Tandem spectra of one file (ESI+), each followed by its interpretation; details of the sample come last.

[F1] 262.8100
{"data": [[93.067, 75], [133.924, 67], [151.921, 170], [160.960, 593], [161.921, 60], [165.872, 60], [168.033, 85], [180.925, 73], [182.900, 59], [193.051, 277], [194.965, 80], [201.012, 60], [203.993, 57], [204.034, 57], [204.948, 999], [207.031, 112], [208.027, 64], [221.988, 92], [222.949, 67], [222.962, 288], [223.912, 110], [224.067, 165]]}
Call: Reads as inorganic or metal-containing ion. Confidence 0.65. RT 4.8 min.

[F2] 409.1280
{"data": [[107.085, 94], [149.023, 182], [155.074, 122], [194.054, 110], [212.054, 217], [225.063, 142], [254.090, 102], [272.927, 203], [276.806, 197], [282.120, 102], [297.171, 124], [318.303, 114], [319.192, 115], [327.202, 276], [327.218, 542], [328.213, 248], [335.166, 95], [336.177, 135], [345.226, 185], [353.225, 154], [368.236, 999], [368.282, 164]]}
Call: Best ion formula, uncertain: C21H22NaO7+. A better scan would help confirm this. Much of the strong signal is not assigned to this ion. RT 5.0 min.

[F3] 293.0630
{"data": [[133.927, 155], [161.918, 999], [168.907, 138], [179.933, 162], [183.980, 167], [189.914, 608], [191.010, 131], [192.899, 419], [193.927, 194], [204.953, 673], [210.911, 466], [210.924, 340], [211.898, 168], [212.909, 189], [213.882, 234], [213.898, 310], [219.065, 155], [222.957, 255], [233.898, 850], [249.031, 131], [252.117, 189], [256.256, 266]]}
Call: Reads as inorganic or metal-containing ion. Confidence 0.65. RT 4.9 min.

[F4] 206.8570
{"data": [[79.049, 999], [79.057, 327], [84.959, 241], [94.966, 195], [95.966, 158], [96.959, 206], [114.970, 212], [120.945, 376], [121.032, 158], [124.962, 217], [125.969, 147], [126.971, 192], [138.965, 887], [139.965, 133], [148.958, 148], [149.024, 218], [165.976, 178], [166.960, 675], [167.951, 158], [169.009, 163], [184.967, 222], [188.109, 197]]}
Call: Reads as inorganic or metal-containing ion. Confidence 0.65. RT 4.7 min.

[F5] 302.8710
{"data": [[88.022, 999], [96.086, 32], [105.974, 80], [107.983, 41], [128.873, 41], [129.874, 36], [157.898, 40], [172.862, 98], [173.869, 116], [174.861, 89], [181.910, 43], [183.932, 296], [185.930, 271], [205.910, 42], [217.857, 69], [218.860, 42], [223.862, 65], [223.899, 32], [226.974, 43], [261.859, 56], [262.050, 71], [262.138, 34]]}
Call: Reads as inorganic or metal-containing ion. Confidence 0.65. RT 4.8 min.

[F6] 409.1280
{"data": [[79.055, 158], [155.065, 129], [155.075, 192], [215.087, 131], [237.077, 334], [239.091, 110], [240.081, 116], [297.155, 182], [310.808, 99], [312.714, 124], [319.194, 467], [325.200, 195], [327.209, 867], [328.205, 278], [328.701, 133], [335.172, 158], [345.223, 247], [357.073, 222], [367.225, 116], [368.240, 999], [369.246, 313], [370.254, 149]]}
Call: Best ion formula, uncertain: C21H22NaO7+. A better scan would help confirm this. Much of the strong signal is not assigned to this ion. RT 5.0 min.

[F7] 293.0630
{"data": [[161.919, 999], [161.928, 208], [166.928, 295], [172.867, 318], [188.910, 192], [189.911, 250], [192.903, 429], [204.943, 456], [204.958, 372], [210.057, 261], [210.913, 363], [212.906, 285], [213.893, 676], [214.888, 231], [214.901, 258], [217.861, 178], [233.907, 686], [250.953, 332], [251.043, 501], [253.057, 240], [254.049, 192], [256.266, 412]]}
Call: Reads as inorganic or metal-containing ion. Confidence 0.65. RT 5.0 min.

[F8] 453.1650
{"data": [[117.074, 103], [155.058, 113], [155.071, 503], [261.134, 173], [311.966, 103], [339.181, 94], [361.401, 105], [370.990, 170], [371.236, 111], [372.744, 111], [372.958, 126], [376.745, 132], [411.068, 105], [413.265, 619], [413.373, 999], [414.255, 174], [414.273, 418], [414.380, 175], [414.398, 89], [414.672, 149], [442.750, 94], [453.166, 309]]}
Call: Formula: undetermined. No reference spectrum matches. RT 4.9 min.

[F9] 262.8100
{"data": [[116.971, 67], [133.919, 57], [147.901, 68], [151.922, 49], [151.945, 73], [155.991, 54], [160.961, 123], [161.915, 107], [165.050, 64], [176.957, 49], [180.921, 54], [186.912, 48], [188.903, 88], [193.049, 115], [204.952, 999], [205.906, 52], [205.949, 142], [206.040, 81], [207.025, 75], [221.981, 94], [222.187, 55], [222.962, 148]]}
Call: Reads as inorganic or metal-containing ion. Confidence 0.65. RT 4.9 min.

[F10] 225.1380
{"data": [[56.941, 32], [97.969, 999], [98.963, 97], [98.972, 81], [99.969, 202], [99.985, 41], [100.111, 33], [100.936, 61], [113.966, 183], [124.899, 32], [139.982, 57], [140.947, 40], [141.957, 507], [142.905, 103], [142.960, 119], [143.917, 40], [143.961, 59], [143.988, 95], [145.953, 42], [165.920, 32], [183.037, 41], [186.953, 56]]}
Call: Reads as inorganic or metal-containing ion. Confidence 0.80. RT 5.0 min.

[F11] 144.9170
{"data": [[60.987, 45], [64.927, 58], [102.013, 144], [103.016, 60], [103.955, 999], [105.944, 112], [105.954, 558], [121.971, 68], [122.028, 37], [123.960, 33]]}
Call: Reads as inorganic or metal-containing ion. Confidence 0.80. RT 5.0 min.

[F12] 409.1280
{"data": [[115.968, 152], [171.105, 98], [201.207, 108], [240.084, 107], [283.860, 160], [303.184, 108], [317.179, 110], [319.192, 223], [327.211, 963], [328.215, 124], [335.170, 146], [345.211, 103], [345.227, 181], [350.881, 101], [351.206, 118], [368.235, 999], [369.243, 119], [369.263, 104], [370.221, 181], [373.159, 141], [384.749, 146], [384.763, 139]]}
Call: Best ion formula, uncertain: C21H22NaO7+. A better scan would help confirm this. Much of the strong signal is not assigned to this ion. RT 5.0 min.

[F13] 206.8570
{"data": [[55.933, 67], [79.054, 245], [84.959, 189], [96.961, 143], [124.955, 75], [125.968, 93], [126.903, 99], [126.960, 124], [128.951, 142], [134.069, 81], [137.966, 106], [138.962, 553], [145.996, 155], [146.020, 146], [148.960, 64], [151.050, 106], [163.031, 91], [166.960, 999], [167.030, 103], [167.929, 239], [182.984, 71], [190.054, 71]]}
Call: Reads as inorganic or metal-containing ion. Confidence 0.65. RT 4.7 min.

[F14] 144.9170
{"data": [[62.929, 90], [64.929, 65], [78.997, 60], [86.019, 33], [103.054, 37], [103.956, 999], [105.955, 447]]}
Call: Reads as inorganic or metal-containing ion. Confidence 0.80. RT 5.1 min.

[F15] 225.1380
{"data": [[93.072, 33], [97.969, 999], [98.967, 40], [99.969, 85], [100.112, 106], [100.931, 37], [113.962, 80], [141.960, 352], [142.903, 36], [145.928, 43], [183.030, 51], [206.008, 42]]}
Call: Reads as inorganic or metal-containing ion. Confidence 0.80. RT 5.0 min.

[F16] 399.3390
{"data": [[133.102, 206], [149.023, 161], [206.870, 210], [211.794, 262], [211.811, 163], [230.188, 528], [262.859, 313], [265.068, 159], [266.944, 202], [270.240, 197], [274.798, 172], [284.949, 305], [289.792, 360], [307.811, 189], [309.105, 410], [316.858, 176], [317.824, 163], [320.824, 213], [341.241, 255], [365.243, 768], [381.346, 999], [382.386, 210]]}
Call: Formula: undetermined. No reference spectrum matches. RT 4.7 min.

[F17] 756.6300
{"data": [[86.098, 177], [124.990, 36], [135.989, 40], [184.074, 999, "C5H15NO4P+"], [184.173, 34], [238.052, 44], [309.300, 57], [334.159, 82], [335.171, 47], [336.167, 45], [341.020, 40], [354.062, 34], [367.101, 41], [462.847, 131], [563.377, 76], [568.673, 44], [579.958, 47], [586.079, 78], [589.968, 38], [593.100, 53], [604.031, 78], [675.214, 42]]}
Call: Likely the lipid PC O-36:3 (C44H86NO6P, [M+H]+). Confidence 0.74. RT 5.0 min.

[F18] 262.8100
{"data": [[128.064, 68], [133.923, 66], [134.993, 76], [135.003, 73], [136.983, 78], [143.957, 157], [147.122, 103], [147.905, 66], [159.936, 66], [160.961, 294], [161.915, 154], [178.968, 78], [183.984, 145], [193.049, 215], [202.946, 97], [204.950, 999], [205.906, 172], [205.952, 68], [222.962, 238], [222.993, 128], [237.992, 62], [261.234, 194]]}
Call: Reads as inorganic or metal-containing ion. Confidence 0.65. RT 4.8 min.

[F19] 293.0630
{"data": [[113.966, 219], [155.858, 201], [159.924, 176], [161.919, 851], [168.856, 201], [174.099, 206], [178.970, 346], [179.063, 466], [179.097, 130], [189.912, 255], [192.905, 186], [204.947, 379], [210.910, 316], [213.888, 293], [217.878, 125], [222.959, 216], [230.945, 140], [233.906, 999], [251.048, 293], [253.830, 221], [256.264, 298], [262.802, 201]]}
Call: Reads as inorganic or metal-containing ion. Confidence 0.65. RT 4.9 min.

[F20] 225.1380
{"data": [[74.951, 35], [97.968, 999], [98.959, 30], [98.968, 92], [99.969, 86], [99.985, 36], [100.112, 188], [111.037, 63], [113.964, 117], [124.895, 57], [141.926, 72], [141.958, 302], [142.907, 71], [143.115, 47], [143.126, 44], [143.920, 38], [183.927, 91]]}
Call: Reads as inorganic or metal-containing ion. Confidence 0.80. RT 5.0 min.

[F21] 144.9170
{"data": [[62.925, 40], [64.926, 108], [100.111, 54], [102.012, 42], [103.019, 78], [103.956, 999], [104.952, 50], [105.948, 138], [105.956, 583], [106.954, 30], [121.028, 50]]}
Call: Reads as inorganic or metal-containing ion. Confidence 0.80. RT 5.1 min.

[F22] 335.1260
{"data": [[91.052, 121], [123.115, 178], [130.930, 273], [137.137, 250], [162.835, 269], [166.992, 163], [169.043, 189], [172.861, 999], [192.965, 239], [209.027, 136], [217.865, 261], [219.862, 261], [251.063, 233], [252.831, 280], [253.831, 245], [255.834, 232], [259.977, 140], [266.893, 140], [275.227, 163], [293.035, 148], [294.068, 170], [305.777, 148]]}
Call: Best ion formula, uncertain: C19H20NaO4+. Much of the strong signal is not assigned to this ion. RT 5.0 min.

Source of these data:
Acquired on: Xevo TQ MS
Study design: Pure cultures of the hyperparasitic fungus Lecanicillium psalliotae were grown on different solid substrates (oats, brown rice, white rice, coffee) to compare their metabolite profiles. Runs include blanks and a pooled QC.
Sample metadata: run type: blank
Dataset: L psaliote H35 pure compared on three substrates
Tags: Hyperparasite fungi
Accession: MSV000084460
